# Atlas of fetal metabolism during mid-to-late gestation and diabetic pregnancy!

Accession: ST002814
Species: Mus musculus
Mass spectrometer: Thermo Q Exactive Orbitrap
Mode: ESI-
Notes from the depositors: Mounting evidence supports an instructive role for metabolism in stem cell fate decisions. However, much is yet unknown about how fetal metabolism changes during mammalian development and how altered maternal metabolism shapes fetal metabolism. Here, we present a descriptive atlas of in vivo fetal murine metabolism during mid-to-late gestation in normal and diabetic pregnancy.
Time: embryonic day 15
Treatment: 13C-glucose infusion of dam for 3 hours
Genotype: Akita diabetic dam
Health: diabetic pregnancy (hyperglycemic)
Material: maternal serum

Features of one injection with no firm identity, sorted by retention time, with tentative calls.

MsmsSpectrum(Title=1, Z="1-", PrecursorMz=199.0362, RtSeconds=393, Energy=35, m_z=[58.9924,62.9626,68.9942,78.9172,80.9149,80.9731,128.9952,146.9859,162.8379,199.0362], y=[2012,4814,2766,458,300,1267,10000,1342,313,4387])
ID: Ion formula probably C5H12O6P-. The spectrum may be mixed.
Peak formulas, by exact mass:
128.9952 CH6O5P-
146.9859 C4H4O4P-
199.0362 precursor
Ranked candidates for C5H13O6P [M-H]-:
OCC(CO)(CO)COP(O)O, p=24%
something else, p=76%

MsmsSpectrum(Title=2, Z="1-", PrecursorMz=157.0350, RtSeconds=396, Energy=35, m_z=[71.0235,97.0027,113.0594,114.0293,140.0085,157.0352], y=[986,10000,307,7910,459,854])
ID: Ion formula probably C4H5N4O3-. The call may need more than this one scan. Some main peaks are unassigned, so the spectrum may be mixed.

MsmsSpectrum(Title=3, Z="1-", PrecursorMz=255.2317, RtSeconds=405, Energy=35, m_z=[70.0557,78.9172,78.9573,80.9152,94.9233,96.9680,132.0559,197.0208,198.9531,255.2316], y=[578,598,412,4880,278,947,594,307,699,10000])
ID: The ion is C16H31O2-.

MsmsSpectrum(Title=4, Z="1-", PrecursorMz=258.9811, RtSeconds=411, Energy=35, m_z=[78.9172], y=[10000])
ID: Reads as inorganic or metal-containing ion. This scan alone may not settle the call.

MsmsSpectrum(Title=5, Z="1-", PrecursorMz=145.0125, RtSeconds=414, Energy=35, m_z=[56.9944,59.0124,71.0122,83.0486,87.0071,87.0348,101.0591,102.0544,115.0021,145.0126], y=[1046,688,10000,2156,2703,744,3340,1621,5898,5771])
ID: Neutral losses: CH2O to 115.0021, C2H2O3 to 71.0122.

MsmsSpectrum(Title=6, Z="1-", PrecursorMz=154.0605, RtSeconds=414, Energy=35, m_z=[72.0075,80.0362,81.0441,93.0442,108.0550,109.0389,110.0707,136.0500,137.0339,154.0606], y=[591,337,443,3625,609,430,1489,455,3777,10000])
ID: The ion is C6H8N3O2-. This scan alone may not settle the call.

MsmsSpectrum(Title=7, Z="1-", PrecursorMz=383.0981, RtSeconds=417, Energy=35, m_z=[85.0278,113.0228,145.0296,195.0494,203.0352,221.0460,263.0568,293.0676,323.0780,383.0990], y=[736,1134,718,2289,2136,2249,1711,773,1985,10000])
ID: Ranked ion formulas (unconfirmed): C18H15N4O6-, score 0.29. Neutral losses: C2H4O2 to 323.0780, C6H10O5 to 221.0460, C6H12O6 to 203.0352.

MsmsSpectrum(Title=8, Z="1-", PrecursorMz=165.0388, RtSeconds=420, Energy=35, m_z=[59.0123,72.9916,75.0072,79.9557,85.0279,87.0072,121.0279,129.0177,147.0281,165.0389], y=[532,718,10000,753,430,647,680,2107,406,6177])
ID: The ion is C5H9O6-. This scan alone may not settle the call. Some main peaks are unassigned, so the spectrum may be mixed.
